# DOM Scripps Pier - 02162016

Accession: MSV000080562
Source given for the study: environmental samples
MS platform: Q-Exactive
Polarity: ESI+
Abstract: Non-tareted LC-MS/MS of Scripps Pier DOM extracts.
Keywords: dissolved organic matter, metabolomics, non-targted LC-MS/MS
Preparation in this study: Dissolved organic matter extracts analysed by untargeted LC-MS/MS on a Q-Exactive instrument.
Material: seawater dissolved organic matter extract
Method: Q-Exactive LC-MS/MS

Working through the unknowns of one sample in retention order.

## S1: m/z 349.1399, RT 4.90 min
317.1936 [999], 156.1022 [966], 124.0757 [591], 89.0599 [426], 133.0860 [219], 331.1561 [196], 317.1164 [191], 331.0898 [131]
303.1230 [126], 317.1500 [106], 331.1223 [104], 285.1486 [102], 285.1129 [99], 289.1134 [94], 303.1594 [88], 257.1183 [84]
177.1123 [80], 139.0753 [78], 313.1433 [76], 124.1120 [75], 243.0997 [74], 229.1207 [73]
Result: Low-mass fragments fit 156.1022 C8H14NO2+, 133.0860 C6H13O3+, 124.1120 C8H14N+, 124.0757 C7H10NO+, 89.0599 C4H9O2+. Possible markers: 133.0860 (polyethylene glycol unit), 89.0599 (polyethylene glycol unit). Formula: undetermined. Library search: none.

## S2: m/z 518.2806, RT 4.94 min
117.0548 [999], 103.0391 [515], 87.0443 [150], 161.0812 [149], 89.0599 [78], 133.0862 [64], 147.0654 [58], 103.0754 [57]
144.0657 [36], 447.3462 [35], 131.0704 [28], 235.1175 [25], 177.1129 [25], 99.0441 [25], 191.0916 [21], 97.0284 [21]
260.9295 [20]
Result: [M+NH4]+ of C21H40O13; best candidate, uncertain: COC(=O)COCCOCCOCCOCCOCCOCCOCCOCCOCC(=O)O. (p = 0.66).
Chance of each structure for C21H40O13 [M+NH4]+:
  COC(=O)COCCOCCOCCOCCOCCOCCOCCOCCOCC(=O)O 0.66
  something else 0.34
Peaks:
  87.0443: C4H7O2+
  89.0599: C4H9O2+
  103.0391: C4H7O3+
  103.0754: C5H11O2+
  117.0548: C5H9O3+
  133.0862: C6H13O3+
  147.0654: C6H11O4+
  161.0812: C7H13O4+

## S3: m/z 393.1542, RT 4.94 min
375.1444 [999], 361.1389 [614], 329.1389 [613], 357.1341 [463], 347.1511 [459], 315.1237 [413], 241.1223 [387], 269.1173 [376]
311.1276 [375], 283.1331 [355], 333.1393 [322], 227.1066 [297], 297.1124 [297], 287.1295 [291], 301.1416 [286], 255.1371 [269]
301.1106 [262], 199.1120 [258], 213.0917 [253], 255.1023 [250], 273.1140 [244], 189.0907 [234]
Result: Losses from the precursor: H2O to 375.1444, 2 H2O to 357.1341, CH2O2 + H2O to 329.1389, C6H12O6 to 213.0917. Formula: undetermined. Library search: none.

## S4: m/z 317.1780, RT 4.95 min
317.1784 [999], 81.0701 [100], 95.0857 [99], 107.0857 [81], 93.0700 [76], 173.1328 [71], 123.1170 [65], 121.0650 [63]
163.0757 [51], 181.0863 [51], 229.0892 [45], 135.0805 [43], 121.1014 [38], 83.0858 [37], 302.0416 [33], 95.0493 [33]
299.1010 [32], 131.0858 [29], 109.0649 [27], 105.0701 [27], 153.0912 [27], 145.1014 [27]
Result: Low-mass fragments fit 173.1328 C13H17+, 153.0912 C9H13O2+, 145.1014 C11H13+, 131.0858 C10H11+, 123.1170 C9H15+, 121.1014 C9H13+, 109.0649 C7H9O+, 107.0857 C8H11+, 105.0701 C8H9+, 95.0857 C7H11+, 95.0493 C6H7O+, 93.0700 C7H9+, 83.0858 C6H11+, 81.0701 C6H9+. Formula candidates: C16H29O4S+, score 0.41. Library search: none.

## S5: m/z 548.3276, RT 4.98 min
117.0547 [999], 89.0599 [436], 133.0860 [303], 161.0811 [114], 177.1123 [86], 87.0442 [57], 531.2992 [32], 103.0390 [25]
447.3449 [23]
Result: Likely COC(=O)COCCOCCOCCOCCOCCOCCOCCOCCOCCOCCO (C23H46O13, [M+NH4]+). (p = 0.73).
Chance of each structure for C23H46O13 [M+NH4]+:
  COC(=O)COCCOCCOCCOCCOCCOCCOCCOCCOCCOCCO 0.73
  O=C(O)CCOCCOCCOCCOCCOCCOCCOCCOCCOCCOCCO 0.04
  something else 0.23
Peaks:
  87.0442: C4H7O2+
  89.0599: C4H9O2+
  117.0547: C5H9O3+
  133.0860: C6H13O3+
  161.0811: C7H13O4+
  177.1123: C8H17O4+

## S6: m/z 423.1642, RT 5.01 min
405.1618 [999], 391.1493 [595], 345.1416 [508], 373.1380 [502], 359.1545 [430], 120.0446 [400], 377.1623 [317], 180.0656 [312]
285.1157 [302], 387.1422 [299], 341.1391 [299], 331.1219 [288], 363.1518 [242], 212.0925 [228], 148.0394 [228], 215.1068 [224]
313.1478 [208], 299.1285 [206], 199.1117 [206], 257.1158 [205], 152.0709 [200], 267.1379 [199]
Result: Losses from the precursor: 2 H2O to 387.1422. Low-mass fragments fit 152.0709 C8H10NO2+. Formula: undetermined. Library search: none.

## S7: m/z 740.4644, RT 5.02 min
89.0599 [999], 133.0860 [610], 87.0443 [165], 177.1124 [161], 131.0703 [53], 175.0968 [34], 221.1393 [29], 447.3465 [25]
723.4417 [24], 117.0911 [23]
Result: Likely HO-PEG16-OH, OCCOCCOCCOCCOCCOCCOCCOCCOCCOCCOCCOCCOCCOCCOCCOCCO (C32H66O17, [M+NH4]+). (p = 0.84).
Chance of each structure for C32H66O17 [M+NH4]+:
  HO-PEG16-OH, OCCOCCOCCOCCOCCOCCOCCOCCOCCOCCOCCOCCOCCOCCOCCOCCO 0.84
  something else 0.16
Peaks:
  87.0443: C4H7O2+
  89.0599: C4H9O2+
  131.0703: C6H11O3+
  133.0860: C6H13O3+
  177.1124: C8H17O4+

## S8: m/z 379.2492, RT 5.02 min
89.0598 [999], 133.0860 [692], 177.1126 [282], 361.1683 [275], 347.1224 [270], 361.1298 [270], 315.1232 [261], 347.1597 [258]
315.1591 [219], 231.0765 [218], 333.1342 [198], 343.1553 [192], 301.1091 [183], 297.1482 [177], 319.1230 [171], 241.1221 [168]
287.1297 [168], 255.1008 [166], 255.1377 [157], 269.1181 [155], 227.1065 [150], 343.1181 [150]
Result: Tentative composition C22H35O5+. Much of the strong signal is not assigned to this ion.

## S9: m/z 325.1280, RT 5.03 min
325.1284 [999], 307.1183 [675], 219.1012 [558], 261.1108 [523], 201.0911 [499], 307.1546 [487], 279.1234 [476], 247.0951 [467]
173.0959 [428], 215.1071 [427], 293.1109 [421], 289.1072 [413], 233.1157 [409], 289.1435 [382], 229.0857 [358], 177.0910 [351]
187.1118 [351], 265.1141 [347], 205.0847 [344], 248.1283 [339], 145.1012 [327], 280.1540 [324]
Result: Likely formula C16H20O7 ([M+H]+, ion C16H21O7+). (p = 0.82).
Peaks:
  145.1012: C11H13+ (C5H8O7 lost)
  173.0959: C12H13O+ (C4H8O6 lost)
  177.0910: C11H13O2+ (C5H8O5 lost)
  187.1118: C13H15O+ (C3H6O6 lost)
  201.0911: C13H13O2+ (C3H8O5 lost)
  215.1071: C14H15O2+ (C2H6O5 lost)
  219.1012: C13H15O3+ (C3H6O4 lost)
  229.0857: C14H13O3+ (C2H8O4 lost)
  279.1234: C15H19O5+ (CH2O2 lost)
  289.1072: C16H17O5+ (2 H2O lost)
  307.1183: C16H19O6+ (H2O lost)
  325.1284: C16H21O7+ (precursor)

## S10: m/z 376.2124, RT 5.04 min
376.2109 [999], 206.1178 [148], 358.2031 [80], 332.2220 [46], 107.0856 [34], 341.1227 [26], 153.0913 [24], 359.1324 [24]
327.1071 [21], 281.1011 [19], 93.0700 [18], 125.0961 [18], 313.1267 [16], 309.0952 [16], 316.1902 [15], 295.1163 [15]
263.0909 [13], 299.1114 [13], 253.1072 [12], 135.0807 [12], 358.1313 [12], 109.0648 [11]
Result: Likely formula C21H29NO5 ([M+H]+, ion C21H30NO5+). (p = 0.74).
Peaks:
  93.0700: C7H9+
  107.0856: C8H11+
  109.0648: C7H9O+
  125.0961: C8H13O+
  135.0807: C9H11O+
  153.0913: C9H13O2+
  206.1178: C12H16NO2+ (C9H14O3 lost)
  253.1072: C13H17O5+ (C8H13N lost)
  263.0909: C14H15O5+ (C7H15N lost)
  316.1902: C19H26NO3+ (C2H4O2 lost)
  332.2220: C20H30NO3+ (CO2 lost)
  376.2109: C21H30NO5+ (precursor)

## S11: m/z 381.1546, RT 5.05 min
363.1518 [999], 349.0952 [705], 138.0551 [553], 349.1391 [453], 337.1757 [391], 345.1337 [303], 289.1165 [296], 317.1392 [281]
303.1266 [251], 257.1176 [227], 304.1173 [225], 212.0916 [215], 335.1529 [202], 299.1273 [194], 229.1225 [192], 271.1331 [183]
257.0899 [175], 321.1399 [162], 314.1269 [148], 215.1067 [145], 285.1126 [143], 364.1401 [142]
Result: Losses from the precursor: 2 H2O to 345.1337, CH2O2 + H2O to 317.1392. Low-mass fragments fit 138.0551 C7H8NO2+. Formula: undetermined. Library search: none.

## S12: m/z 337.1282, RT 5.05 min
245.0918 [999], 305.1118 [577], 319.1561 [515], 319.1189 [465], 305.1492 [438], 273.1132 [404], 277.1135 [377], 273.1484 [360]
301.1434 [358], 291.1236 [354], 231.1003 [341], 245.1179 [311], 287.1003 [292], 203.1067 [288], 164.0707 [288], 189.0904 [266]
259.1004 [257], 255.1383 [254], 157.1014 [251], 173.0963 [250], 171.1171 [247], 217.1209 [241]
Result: Losses from the precursor: H2O to 319.1189, CH2O2 to 291.1236, CH2O2 + H2O to 273.1132. Low-mass fragments fit 171.1171 C13H15+, 157.1014 C12H13+. Formula: undetermined. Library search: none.

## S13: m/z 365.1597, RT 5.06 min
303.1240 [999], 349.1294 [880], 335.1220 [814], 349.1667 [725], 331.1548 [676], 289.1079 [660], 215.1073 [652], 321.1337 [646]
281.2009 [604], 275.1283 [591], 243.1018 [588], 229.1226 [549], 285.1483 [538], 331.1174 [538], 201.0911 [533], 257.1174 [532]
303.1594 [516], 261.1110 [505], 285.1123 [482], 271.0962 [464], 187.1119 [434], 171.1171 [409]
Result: Likely formula C19H24O7 ([M+H]+, ion C19H25O7+). (p = 0.82).
Peaks:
  171.1171: C13H15+ (C6H10O7 lost)
  187.1119: C13H15O+ (C6H10O6 lost)
  201.0911: C13H13O2+ (C6H12O5 lost)
  215.1073: C14H15O2+ (C5H10O5 lost)
  229.1226: C15H17O2+ (C4H8O5 lost)
  243.1018: C15H15O3+ (C4H10O4 lost)
  257.1174: C16H17O3+ (C3H8O4 lost)
  271.0962: C16H15O4+ (C3H10O3 lost)
  275.1283: C16H19O4+ (C3H6O3 lost)
  285.1123: C17H17O4+ (C2H8O3 lost)
  285.1483: C18H21O3+ (CH4O4 lost)
  289.1079: C16H17O5+ (C3H8O2 lost)
  303.1240: C17H19O5+ (C2H6O2 lost)
  303.1594: C18H23O4+ (CH2O3 lost)
  321.1337: C17H21O6+ (C2H4O lost)
  331.1174: C18H19O6+ (CH6O lost)
  349.1294: C18H21O7+ (CH4 lost)

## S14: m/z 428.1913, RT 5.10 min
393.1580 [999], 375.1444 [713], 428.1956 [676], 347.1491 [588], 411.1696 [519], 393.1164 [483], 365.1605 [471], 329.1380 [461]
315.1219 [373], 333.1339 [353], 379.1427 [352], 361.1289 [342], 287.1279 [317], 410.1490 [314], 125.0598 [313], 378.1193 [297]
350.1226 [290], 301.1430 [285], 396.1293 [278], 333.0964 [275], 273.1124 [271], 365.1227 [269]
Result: Low-mass fragments fit 125.0598 C7H9O2+. Formula: undetermined. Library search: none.

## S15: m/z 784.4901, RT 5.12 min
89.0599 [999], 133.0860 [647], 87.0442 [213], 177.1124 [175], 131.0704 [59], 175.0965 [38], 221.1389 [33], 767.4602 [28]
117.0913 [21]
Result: Likely HO-PEG17-OH, OCCOCCOCCOCCOCCOCCOCCOCCOCCOCCOCCOCCOCCOCCOCCOCCOCCO (C34H70O18, [M+NH4]+). (p = 0.87).
Chance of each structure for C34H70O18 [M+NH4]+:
  HO-PEG17-OH, OCCOCCOCCOCCOCCOCCOCCOCCOCCOCCOCCOCCOCCOCCOCCOCCOCCO 0.87
  something else 0.13
Peaks:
  87.0442: C4H7O2+
  89.0599: C4H9O2+
  131.0704: C6H11O3+
  133.0860: C6H13O3+
  177.1124: C8H17O4+

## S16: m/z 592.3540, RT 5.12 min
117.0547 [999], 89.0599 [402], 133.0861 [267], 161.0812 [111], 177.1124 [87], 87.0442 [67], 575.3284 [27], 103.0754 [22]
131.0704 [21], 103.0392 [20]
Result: Likely COC(=O)COCCOCCOCCOCCOCCOCCOCCOCCOCCOCCOCCO (C25H50O14, [M+NH4]+). Class: Carboxylic acids and derivatives. (p = 0.74).
Chance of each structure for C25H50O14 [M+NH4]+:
  COC(=O)COCCOCCOCCOCCOCCOCCOCCOCCOCCOCCOCCO 0.74
  something else 0.26
Peaks:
  87.0442: C4H7O2+
  89.0599: C4H9O2+
  117.0547: C5H9O3+
  133.0861: C6H13O3+
  161.0812: C7H13O4+
  177.1124: C8H17O4+

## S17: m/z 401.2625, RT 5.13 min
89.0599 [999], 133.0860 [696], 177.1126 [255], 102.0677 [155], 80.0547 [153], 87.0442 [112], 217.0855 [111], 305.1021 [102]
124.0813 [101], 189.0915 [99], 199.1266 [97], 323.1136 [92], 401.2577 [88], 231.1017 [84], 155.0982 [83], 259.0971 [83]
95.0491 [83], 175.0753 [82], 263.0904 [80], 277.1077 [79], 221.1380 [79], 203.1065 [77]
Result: Low-mass fragments fit 133.0860 C6H13O3+, 95.0491 C6H7O+, 89.0599 C4H9O2+, 87.0442 C4H7O2+. Possible markers: 133.0860 (polyethylene glycol unit), 89.0599 (polyethylene glycol unit). Formula: undetermined. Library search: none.

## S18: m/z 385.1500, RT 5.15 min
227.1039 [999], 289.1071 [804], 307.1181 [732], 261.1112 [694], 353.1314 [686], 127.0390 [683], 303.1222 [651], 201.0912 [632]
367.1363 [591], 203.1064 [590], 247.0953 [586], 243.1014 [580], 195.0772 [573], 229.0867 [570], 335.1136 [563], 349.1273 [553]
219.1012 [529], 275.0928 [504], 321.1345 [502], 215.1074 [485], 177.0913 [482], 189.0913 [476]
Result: Likely formula C18H24O9 ([M+H]+, ion C18H25O9+). (p = 0.93).
Peaks:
  127.0390: C6H7O3+
  177.0913: C11H13O2+
  189.0913: C12H13O2+ (C6H12O7 lost)
  201.0912: C13H13O2+ (C5H12O7 lost)
  203.1064: C13H15O2+ (C5H10O7 lost)
  215.1074: C14H15O2+ (C4H10O7 lost)
  219.1012: C13H15O3+ (C5H10O6 lost)
  243.1014: C15H15O3+ (C3H10O6 lost)
  289.1071: C16H17O5+ (C2H8O4 lost)
  303.1222: C17H19O5+ (CH6O4 lost)
  307.1181: C16H19O6+ (C2H6O3 lost)
  321.1345: C17H21O6+ (CH2O2 + H2O lost)
  335.1136: C17H19O7+ (CH6O2 lost)
  349.1273: C18H21O7+ (2 H2O lost)

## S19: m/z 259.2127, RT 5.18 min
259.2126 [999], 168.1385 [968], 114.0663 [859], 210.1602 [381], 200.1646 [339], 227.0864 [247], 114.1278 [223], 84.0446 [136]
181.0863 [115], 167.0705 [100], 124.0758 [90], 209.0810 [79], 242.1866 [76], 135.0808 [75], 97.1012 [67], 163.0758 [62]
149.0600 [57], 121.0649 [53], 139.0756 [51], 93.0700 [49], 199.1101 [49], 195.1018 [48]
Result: Likely formula C12H26N4O2 ([M+H]+, ion C12H27N4O2+). (p = 0.79).
Peaks:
  84.0446: C4H6NO+ (C8H21N3O lost)
  93.0700: C7H9+ (C5H18N4O2 lost)
  97.1012: C7H13+ (C5H14N4O2 lost)
  114.0663: C4H8N3O+ (C8H19NO lost)
  114.1278: C7H16N+ (C5H11N3O2 lost)
  121.0649: C8H9O+ (C4H18N4O lost)
  124.0758: C7H10NO+ (C5H17N3O lost)
  135.0808: C9H11O+ (C3H16N4O lost)
  139.0756: C8H11O2+ (C4H16N4 lost)
  168.1385: C10H18NO+ (C2H9N3O lost)
  200.1646: C11H22NO2+ (CH5N3 lost)
  210.1602: C11H20N3O+ (CH7NO lost)
  242.1866: C12H24N3O2+ (NH3 lost)
  259.2126: C12H27N4O2+ (precursor)

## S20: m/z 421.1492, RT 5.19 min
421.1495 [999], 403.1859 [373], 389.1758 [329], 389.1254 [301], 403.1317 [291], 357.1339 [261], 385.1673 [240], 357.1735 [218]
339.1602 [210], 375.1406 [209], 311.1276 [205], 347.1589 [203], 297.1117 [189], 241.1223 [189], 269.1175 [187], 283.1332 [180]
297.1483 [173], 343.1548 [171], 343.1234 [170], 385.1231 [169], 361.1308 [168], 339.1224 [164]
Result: Tentative composition C21H25O9+. (p = 0.88).
Peaks:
  241.1223: C16H17O2+ (C5H8O7 lost)
  269.1175: C17H17O3+ (C4H8O6 lost)
  283.1332: C18H19O3+ (C3H6O6 lost)
  297.1117: C18H17O4+ (C3H8O5 lost)
  297.1483: C19H21O3+ (C2H4O6 lost)
  311.1276: C19H19O4+ (C2H6O5 lost)
  339.1224: C20H19O5+ (CH6O4 lost)
  343.1548: C20H23O5+ (CH2O4 lost)
  357.1339: C20H21O6+ (CH2O2 + H2O lost)
  421.1495: C21H25O9+ (precursor)

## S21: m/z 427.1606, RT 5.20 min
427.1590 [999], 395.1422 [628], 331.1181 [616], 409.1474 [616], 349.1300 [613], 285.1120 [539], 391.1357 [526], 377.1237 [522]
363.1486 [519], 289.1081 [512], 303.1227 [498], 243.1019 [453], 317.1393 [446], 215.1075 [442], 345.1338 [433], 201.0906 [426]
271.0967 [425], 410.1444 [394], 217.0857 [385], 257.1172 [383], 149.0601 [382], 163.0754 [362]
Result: Likely formula C20H26O10 ([M+H]+, ion C20H27O10+). (p = 0.90).
Peaks:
  149.0601: C9H9O2+
  163.0754: C10H11O2+
  201.0906: C13H13O2+
  215.1075: C14H15O2+
  217.0857: C13H13O3+
  243.1019: C15H15O3+ (C5H12O7 lost)
  257.1172: C16H17O3+ (C4H10O7 lost)
  285.1120: C17H17O4+ (C3H10O6 lost)
  289.1081: C16H17O5+ (C4H10O5 lost)
  303.1227: C17H19O5+ (C3H8O5 lost)
  317.1393: C18H21O5+ (C2H6O5 lost)
  331.1181: C18H19O6+ (C2H8O4 lost)
  345.1338: C19H21O6+ (CH6O4 lost)
  377.1237: C19H21O8+ (CH6O2 lost)
  427.1590: C20H27O10+ (precursor)

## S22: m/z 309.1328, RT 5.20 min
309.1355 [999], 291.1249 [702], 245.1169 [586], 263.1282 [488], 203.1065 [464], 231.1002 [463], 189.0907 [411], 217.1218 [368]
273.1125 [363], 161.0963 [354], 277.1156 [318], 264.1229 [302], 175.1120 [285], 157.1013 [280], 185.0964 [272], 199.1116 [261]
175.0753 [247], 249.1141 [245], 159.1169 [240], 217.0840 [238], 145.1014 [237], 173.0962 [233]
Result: Losses from the precursor: 2 H2O to 273.1125, CH2O2 to 263.1282, CH2O2 + H2O to 245.1169. Low-mass fragments fit 159.1169 C12H15+, 157.1013 C12H13+, 145.1014 C11H13+. Formula: undetermined. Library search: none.
